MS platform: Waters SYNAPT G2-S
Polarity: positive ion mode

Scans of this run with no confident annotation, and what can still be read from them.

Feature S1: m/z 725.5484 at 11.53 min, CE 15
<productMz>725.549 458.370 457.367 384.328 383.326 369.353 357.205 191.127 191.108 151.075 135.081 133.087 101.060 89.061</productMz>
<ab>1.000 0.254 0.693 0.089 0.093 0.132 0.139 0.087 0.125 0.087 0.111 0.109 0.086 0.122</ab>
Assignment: No confident match or formula. The spectrum may be mixed.

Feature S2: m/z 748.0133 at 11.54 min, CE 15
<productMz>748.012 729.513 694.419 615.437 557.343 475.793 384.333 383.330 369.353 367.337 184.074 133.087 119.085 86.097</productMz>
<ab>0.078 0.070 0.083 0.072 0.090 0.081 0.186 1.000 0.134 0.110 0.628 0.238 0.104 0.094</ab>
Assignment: Unassigned. The spectrum may be mixed.

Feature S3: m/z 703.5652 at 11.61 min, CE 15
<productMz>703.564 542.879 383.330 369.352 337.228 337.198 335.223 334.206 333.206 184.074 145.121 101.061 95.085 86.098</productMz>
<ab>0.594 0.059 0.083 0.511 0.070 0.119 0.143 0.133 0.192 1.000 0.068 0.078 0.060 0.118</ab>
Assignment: No confident match or formula. The spectrum may be mixed.

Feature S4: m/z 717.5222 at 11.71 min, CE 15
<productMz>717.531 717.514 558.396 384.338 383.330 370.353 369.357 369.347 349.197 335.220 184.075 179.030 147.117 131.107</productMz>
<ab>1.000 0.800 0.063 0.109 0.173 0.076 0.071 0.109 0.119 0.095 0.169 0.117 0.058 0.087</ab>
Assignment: No confident match or formula. The spectrum may be mixed.

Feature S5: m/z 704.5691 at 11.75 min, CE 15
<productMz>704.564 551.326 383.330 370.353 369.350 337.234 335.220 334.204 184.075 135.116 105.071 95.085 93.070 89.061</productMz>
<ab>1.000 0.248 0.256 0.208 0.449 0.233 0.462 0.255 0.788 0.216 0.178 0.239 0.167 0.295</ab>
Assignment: Unassigned. The spectrum may be mixed.

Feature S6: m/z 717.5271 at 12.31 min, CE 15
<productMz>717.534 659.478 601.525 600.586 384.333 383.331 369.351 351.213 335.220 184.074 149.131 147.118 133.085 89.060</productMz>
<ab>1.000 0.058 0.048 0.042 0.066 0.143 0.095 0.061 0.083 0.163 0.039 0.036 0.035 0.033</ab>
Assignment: Unassigned. The spectrum may be mixed.

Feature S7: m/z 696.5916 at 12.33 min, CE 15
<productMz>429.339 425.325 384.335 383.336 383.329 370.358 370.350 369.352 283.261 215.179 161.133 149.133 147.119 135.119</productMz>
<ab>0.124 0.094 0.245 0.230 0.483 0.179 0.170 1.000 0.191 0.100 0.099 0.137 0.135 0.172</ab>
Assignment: Ion formula probably C45H78NO4+. The spectrum may be mixed.
Fragment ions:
149.133 = C11H17+
161.133 = C12H17+
215.179 = C16H23+
369.352 = C27H45+
383.329 = C27H43O+
429.339 = C28H45O3+

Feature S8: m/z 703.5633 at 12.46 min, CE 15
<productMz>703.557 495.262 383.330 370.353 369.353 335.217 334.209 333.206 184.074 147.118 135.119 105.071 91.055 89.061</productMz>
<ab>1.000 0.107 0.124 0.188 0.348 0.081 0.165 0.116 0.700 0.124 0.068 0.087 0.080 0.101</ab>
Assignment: Not annotated. The spectrum may be mixed.

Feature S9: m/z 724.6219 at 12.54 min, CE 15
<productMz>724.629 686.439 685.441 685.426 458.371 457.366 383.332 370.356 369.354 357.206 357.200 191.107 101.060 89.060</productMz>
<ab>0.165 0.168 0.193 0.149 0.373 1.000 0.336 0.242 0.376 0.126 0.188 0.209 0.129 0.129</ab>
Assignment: Not annotated. The spectrum may be mixed.
